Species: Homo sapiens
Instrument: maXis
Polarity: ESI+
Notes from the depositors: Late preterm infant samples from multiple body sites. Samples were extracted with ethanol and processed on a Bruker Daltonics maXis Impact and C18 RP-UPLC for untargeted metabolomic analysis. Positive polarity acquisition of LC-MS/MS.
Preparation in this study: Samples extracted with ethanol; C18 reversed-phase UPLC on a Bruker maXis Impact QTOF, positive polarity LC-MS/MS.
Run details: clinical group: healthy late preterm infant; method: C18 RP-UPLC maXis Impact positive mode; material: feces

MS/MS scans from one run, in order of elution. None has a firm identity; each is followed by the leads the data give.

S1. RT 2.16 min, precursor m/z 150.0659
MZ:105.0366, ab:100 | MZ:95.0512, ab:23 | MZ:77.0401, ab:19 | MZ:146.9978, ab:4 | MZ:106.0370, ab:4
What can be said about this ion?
Likely formula C7H7N3O ([M+H]+, ion C7H8N3O+). Some main peaks are unassigned, so the spectrum may be mixed.

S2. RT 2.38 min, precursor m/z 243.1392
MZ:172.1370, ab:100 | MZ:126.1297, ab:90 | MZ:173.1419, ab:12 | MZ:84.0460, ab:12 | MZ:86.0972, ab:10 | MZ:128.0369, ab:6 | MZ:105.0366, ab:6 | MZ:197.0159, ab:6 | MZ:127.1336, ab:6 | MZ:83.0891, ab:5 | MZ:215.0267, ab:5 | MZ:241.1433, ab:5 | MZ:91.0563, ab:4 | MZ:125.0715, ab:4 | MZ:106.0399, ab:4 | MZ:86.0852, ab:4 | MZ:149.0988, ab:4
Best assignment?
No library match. No confident formula. Low-mass fragments fit 126.1297 C8H16N+, 86.0972 C5H12N+.

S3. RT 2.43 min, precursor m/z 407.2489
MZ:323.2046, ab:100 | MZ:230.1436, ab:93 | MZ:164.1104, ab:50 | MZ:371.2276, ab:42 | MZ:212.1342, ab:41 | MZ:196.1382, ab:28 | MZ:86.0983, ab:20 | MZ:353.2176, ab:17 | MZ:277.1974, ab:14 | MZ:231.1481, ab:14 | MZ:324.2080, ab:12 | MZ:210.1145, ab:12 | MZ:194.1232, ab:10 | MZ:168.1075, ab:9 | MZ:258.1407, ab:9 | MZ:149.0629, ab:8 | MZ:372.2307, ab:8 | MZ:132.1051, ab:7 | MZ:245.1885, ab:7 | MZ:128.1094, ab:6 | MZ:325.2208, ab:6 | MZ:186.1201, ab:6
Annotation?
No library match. No confident formula. Mass differences fit 2 H2O to 371.2276, 3 H2O to 353.2176. Low-mass fragments fit 86.0983 C5H12N+.

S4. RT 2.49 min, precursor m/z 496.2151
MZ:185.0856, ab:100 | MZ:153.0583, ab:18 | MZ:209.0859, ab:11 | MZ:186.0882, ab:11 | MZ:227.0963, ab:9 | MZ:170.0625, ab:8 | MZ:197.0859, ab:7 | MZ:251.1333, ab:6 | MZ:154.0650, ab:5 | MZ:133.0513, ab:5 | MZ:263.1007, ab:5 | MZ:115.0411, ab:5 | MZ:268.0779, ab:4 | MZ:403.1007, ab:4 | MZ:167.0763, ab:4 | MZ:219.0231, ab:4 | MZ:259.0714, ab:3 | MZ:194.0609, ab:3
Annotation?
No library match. Tentative formulas, best first: C28H34NO5S+, score 0.16.

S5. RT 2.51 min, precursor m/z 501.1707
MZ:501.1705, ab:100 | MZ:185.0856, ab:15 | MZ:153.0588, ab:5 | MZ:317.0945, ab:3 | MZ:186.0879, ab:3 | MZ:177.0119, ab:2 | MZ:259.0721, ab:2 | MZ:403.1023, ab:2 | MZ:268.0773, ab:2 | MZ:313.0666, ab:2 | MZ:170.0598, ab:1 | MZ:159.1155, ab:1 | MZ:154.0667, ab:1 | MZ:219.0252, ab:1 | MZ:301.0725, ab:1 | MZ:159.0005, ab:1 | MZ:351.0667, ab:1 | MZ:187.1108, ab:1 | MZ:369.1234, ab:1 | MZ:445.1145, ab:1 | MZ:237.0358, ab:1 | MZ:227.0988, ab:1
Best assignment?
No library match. Tentative formulas, best first: C25H29N2O7S+, score 0.12.

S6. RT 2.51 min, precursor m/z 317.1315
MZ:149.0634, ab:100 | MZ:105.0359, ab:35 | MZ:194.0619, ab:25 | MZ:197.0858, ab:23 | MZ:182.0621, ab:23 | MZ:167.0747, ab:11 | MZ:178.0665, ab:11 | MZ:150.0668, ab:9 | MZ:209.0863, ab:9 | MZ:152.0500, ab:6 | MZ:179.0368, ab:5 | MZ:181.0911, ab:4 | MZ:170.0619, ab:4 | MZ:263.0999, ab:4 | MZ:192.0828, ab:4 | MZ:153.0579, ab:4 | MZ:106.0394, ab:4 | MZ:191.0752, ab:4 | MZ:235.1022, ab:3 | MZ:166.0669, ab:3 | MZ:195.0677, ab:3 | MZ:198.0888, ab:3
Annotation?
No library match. Tentative formulas, best first: C17H18FN2O3+, score 0.54; C17H21N2O2S+, score 0.28; C9H25N4O4S2+, score 0.18. If right, neutral C17H17FN2O3, [M+H]+.

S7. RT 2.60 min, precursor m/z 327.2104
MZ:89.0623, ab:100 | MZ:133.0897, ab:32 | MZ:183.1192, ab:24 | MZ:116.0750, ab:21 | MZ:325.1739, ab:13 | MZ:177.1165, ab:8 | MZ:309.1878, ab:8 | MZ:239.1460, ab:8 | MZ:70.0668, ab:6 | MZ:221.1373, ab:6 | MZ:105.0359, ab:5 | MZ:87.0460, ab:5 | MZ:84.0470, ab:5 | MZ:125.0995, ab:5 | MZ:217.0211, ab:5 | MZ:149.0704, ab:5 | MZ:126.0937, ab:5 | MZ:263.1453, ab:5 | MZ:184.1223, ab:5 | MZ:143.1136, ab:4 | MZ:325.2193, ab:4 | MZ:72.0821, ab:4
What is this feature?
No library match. No confident formula. Low-mass fragments fit 87.0460 C4H7O2+, 70.0668 C4H8N+.

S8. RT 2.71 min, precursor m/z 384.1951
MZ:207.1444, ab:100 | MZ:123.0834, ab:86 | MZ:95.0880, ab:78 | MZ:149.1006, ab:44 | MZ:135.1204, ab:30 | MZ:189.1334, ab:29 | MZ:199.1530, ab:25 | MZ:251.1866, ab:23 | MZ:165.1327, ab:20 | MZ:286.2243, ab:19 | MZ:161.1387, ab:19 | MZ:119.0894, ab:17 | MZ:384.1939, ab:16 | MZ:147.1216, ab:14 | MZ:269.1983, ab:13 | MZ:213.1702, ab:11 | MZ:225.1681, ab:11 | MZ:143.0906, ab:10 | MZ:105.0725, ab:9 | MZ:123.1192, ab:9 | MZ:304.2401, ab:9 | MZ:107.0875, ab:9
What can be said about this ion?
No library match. No confident formula. Low-mass fragments fit 107.0875 C8H11+.
